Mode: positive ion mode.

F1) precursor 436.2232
187.895 (I=145) 192.137 (I=84) [C12H18NO+] 209.133 (I=83) [C16H17+] 250.084 (I=161) 265.167 (I=96)
269.122 (I=88) 278.081 (I=529) [C17H12NO3+] 279.086 (I=209) 287.006 (I=99) 306.115 (I=999) [C22H14N2+•]
307.117 (I=122) 372.946 (I=92) 377.186 (I=183) [C23H25N2O3+ (C2H5NO lost)] 436.218 (I=473) [precursor]
Call: Ion C25H30N3O4+, likely [M+H]+ of C25H29N3O4; structure open. RT = 3.9 min.
Chance of each structure for C25H29N3O4 [M+H]+: CNC(=O)C(NC(=O)c1ccc(-c2ccc(-c3ccc(OC(C)C)cc3)cn2)o1)C(C)C: 0.13 | none of these: 0.87

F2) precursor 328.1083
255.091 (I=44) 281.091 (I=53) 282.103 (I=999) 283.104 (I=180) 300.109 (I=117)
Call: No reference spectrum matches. Ranked ion formulas (unconfirmed): C17H15FN3O3+, score 0.22; C20H14N3O2+, score 0.18. Losses from the precursor: CH2O2 to 282.103. RT = 4.0 min

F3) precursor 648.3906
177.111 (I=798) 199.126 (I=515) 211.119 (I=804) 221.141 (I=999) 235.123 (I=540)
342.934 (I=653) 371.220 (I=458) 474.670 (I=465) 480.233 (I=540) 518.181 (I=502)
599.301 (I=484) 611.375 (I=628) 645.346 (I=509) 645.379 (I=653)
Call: Ion formula probably C40H50N5O3+. RT = 4.2 min

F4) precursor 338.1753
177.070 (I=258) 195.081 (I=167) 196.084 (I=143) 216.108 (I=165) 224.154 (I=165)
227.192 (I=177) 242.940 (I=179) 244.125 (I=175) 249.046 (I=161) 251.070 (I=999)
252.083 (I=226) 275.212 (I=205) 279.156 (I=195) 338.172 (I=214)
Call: Ion formula probably C21H24NO3+. This scan alone may not settle the call. RT = 5.2 min

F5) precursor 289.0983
171.061 (I=61) 189.069 (I=85) [C15H9+] 191.084 (I=159) 201.002 (I=71) 206.093 (I=75)
216.079 (I=212) 217.088 (I=223) [C16H11N+•] 218.096 (I=999) [C16H12N+ (C2HNO2 lost)] 219.095 (I=152) 233.107 (I=256) [C16H13N2+ (C2O2 lost)]
243.090 (I=223) 261.111 (I=84) 271.085 (I=264) 289.095 (I=348) [precursor]
Call: Ion formula probably C18H13N2O2+. This scan alone may not settle the call. RT = 5.2 min

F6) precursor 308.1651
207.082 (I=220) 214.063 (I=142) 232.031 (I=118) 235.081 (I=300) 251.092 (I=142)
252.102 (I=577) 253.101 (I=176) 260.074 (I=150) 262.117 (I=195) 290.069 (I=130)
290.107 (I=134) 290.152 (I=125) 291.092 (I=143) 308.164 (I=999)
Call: Ion formula probably C20H22NO2+. This scan alone may not settle the call. RT = 5.2 min

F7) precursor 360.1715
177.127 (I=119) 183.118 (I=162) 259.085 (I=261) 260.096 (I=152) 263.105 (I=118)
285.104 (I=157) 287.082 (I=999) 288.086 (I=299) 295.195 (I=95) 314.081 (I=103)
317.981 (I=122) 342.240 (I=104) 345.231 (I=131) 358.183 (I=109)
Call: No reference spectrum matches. Ranked ion formulas (unconfirmed): C20H27NO3P+, score 0.26. RT = 5.4 min

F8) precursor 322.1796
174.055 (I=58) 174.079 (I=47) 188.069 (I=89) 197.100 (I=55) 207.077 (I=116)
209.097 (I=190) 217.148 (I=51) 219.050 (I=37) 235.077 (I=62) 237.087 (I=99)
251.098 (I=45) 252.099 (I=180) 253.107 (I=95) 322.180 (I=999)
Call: Ion formula probably C21H24NO2+. This scan alone may not settle the call. RT = 5.7 min

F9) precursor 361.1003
282.118 (I=44) 288.045 (I=77) 314.089 (I=64) 327.062 (I=93) 328.067 (I=127) [C20H12N2OS+•]
342.084 (I=61) 343.090 (I=999) [C21H15N2OS+ (H2O lost)] 344.097 (I=102) [C21H16N2OS+•] 345.091 (I=43) 346.079 (I=77)
Call: Ion C21H17N2O2S+, likely [M+H]+ of C21H16N2O2S; structure open. RT = 5.8 min

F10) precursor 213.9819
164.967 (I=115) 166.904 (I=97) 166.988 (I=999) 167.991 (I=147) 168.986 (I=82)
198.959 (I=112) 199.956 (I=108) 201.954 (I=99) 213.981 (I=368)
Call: Likely inorganic or metal-containing ion. This scan alone may not settle the call. RT = 6.0 min

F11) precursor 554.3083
244.235 (I=68) 249.093 (I=75) 267.160 (I=56) 268.273 (I=61) 293.142 (I=68)
299.257 (I=157) [C18H35O3+] 300.261 (I=126) 312.207 (I=67) 346.229 (I=74) 385.455 (I=59)
413.288 (I=999) [C23H41O6+] 414.294 (I=287) 415.298 (I=143) 419.176 (I=60)
Call: Ion formula probably C25H49NO10P+. Class: Glycerophospholipids. RT = 6.2 min

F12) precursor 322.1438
176.061 (I=41) 192.080 (I=68) [C14H10N+] 194.152 (I=46) 195.083 (I=127) 196.084 (I=57)
206.059 (I=51) 220.076 (I=932) [C15H10NO+] 221.081 (I=141) 222.085 (I=49) 223.078 (I=85)
238.088 (I=145) 266.082 (I=999) [C16H12NO3+ (C4H8 lost)] 267.084 (I=270)
Call: Ion formula probably C20H20NO3+. RT = 6.3 min

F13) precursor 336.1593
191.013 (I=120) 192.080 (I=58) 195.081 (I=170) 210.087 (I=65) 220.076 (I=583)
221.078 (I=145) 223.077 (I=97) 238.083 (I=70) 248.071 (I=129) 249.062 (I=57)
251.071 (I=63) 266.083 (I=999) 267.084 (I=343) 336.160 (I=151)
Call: Ion formula probably C21H22NO3+. RT = 6.7 min

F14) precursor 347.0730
203.085 (I=185) [C16H11+] 247.067 (I=165) 257.095 (I=345) [C19H13O+ (C2H2O2S lost)] 268.085 (I=208) 273.073 (I=608) [C19H13S+ (C2H2O3 lost)]
285.090 (I=150) [C20H13O2+ (CH2OS lost)] 287.091 (I=165) 301.067 (I=263) [C20H13OS+ (CH2O2 lost)] 302.077 (I=277) [C20H14OS+•] 302.090 (I=378)
303.095 (I=315) 314.093 (I=999) [C21H14O3+•] 329.061 (I=240) 347.073 (I=219) [precursor]
Call: Ion formula probably C21H15O3S+. RT = 7.5 min.
Chance of each structure for C21H14O3S [M+H]+: 7-thiophen-2-yl-5H-naphtho[3,2-c]isochromene-3,9-diol, Oc1ccc2c(c1)COc1c-2cc2ccc(O)cc2c1-c1cccs1: 0.13 | 7-thiophen-3-yl-5H-naphtho[3,2-c]isochromene-3,9-diol, Oc1ccc2c(c1)COc1c-2cc2ccc(O)cc2c1-c1ccsc1: 0.05 | 12-thiophen-3-yl-6H-naphtho[1,2-c]isochromene-2,8-diol, Oc1ccc2c(c1)COc1c-2cc(-c2ccsc2)c2cc(O)ccc12: 0.04 | 12-thiophen-2-yl-6H-naphtho[1,2-c]isochromene-2,8-diol, Oc1ccc2c(c1)COc1c-2cc(-c2cccs2)c2cc(O)ccc12: 0.04 | none of these: 0.74

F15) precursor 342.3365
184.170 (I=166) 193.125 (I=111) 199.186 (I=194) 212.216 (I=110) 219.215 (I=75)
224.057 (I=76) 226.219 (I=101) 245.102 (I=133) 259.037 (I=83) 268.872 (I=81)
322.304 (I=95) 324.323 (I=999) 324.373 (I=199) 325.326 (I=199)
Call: Ion formula probably C21H44NO2+. RT = 7.6 min

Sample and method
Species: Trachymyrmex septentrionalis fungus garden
Mass spectrometer: maXis
Sample: method: C18 reversed phase, ESI, maXis Q-TOF; extract: dichloromethane/methanol; material: fungus garden
Dataset: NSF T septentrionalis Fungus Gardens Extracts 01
